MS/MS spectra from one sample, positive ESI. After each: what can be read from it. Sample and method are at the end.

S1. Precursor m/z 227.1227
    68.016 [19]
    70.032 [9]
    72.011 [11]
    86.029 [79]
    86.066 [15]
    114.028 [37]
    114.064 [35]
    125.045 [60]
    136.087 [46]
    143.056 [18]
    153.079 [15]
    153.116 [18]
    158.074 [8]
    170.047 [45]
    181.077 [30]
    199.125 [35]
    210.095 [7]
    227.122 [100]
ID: Formula: undetermined. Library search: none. It comes off at 2.0 min.

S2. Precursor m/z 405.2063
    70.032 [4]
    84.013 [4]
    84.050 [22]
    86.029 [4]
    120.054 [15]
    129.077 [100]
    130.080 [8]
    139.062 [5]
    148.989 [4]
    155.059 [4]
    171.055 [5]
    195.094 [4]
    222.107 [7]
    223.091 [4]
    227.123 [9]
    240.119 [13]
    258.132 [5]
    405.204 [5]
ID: Probably not a sample metabolite as such: magnesium adduct ion, MgC14H34N2O8Na+. It comes off at 2.0 min.

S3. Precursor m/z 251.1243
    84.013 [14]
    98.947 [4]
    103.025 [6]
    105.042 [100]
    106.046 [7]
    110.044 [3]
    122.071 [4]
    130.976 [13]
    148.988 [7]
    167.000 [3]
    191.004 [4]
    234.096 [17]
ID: Candidate ion formulas, none certain: C9H19N2O6+ 0.18. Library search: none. It comes off at 2.0 min.

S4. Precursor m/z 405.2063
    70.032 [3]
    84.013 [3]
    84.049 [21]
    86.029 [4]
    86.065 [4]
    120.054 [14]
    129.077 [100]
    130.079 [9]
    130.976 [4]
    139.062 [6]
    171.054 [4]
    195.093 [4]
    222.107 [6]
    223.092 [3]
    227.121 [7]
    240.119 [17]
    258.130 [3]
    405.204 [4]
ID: Probably not a sample metabolite as such: magnesium adduct ion, MgC14H34N2O8Na+. It comes off at 2.1 min.

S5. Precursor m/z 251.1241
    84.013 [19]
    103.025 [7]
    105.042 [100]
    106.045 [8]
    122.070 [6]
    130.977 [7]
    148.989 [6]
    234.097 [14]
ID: Precursor loses NH3 to 234.097. Candidate ion formulas, none certain: C9H19N2O6+ 0.27. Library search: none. It comes off at 2.1 min.

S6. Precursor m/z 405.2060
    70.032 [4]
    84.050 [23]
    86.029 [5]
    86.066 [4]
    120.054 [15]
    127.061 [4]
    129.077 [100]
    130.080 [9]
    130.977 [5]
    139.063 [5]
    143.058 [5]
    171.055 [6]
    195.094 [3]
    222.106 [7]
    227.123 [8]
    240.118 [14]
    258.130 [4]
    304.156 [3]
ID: Probably not a sample metabolite as such: magnesium adduct ion, MgC14H34N2O8Na+. It comes off at 2.1 min.

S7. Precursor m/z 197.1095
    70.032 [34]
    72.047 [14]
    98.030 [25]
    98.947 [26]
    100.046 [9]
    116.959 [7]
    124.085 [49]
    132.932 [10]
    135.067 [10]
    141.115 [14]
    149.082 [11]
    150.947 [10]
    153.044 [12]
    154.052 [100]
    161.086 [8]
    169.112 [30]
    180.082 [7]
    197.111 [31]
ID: Formula: undetermined. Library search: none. It comes off at 2.1 min.

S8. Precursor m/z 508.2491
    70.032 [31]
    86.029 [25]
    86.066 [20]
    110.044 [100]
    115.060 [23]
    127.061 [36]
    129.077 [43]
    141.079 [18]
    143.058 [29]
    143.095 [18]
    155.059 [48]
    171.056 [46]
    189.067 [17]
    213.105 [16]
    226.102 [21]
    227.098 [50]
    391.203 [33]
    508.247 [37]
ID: Formula: undetermined. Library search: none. It comes off at 2.2 min.

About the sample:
Species named by the depositors: Skin microbe isolates
Acquired on: impact HD
Preparation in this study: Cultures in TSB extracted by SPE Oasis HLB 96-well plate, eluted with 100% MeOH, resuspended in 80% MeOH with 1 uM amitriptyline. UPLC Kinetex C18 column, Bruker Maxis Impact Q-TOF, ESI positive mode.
Extract: SPE HLB, 100% MeOH elution
Setting: human skin isolate
Material: culture extract of skin isolate
Medium: TSB
Study: Human Skin Microbiome Isolates
